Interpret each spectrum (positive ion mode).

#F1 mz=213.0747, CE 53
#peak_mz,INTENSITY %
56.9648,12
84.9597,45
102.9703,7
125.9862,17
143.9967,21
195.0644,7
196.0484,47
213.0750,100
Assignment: Mass differences fit NH3 to 196.0484, H2O to 195.0644.

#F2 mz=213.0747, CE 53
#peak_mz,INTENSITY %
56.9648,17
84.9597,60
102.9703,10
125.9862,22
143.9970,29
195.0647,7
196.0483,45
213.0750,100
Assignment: Mass differences fit NH3 to 196.0483, H2O to 195.0647.

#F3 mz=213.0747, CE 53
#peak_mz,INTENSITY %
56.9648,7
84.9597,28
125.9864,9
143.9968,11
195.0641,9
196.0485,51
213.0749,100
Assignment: Mass differences fit NH3 to 196.0485, H2O to 195.0641.

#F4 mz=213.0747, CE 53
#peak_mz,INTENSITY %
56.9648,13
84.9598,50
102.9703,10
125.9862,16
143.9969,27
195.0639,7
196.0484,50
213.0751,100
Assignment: Mass differences fit NH3 to 196.0484, H2O to 195.0639.

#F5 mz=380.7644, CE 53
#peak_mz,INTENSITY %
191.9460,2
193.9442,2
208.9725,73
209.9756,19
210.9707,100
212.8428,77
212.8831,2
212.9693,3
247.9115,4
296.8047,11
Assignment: Reads as inorganic or metal-containing ion.

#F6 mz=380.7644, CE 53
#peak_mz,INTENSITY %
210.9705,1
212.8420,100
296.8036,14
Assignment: Reads as inorganic or metal-containing ion.

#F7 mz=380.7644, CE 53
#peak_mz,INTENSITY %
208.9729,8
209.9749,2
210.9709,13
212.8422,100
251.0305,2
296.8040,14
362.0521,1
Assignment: Reads as inorganic or metal-containing ion.

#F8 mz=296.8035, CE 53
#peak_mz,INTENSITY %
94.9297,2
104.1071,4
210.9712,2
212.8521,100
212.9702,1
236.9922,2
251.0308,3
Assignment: Reads as inorganic or metal-containing ion.

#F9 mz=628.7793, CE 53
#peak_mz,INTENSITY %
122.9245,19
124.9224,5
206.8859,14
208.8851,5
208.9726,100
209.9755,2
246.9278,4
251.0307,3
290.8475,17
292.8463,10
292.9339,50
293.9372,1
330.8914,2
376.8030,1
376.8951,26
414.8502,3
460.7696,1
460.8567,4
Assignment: Reads as inorganic or metal-containing ion.

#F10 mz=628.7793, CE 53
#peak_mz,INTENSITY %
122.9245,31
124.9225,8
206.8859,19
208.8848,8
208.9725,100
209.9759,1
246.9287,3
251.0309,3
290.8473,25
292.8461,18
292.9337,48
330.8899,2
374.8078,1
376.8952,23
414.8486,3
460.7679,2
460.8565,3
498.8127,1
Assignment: Reads as inorganic or metal-containing ion.

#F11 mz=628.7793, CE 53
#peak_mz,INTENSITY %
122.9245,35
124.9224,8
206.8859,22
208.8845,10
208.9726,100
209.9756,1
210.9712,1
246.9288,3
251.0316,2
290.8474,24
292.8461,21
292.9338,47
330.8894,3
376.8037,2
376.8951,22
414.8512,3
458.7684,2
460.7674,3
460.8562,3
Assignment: Reads as inorganic or metal-containing ion.

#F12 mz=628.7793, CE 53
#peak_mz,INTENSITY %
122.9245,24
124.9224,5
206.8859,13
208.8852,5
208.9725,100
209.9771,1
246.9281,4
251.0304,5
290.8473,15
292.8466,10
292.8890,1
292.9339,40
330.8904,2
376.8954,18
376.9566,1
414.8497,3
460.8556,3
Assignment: Reads as inorganic or metal-containing ion.

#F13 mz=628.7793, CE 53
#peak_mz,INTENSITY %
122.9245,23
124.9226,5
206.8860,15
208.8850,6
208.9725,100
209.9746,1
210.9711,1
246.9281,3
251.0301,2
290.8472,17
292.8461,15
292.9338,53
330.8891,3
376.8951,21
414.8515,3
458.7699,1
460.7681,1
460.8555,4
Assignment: Reads as inorganic or metal-containing ion.

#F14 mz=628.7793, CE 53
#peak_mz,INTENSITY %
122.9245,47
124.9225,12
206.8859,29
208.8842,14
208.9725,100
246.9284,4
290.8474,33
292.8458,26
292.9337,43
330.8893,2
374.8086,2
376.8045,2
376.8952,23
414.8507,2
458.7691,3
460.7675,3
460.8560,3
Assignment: Reads as inorganic or metal-containing ion.

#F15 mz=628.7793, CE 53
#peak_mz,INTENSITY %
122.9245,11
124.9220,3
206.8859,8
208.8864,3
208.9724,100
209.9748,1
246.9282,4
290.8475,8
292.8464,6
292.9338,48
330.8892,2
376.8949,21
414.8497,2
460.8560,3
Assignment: Reads as inorganic or metal-containing ion.

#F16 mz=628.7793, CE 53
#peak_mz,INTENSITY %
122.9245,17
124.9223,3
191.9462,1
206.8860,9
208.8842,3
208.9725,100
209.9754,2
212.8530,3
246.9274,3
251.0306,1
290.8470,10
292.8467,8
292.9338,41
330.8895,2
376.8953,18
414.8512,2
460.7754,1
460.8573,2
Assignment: Reads as inorganic or metal-containing ion.

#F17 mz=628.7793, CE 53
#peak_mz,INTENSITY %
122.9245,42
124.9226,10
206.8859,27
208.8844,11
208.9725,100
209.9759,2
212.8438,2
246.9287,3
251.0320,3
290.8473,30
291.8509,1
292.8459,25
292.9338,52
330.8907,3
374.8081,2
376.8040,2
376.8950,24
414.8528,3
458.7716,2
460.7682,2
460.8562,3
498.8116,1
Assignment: Reads as inorganic or metal-containing ion.

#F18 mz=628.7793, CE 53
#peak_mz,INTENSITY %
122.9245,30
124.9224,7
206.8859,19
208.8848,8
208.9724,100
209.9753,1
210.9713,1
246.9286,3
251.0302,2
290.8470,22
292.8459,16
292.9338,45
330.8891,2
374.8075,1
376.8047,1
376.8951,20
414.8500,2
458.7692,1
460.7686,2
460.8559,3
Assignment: Reads as inorganic or metal-containing ion.

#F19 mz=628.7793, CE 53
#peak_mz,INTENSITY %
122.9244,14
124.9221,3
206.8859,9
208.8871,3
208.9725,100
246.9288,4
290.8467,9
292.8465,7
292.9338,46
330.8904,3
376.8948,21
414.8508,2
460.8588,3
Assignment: Reads as inorganic or metal-containing ion.

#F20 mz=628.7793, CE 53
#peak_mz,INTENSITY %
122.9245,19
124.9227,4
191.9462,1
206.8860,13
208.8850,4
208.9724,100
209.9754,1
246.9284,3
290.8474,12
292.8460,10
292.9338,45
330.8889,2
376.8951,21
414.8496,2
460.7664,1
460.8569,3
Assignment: Reads as inorganic or metal-containing ion.

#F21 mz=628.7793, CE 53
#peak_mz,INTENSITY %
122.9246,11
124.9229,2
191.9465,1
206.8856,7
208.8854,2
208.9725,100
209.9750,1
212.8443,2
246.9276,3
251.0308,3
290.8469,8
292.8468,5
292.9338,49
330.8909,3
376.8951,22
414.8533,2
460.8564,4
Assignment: Reads as inorganic or metal-containing ion.

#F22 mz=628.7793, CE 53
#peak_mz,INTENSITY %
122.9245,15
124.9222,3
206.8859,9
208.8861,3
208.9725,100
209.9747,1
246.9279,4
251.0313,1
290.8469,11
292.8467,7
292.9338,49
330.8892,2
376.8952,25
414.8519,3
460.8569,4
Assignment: Reads as inorganic or metal-containing ion.
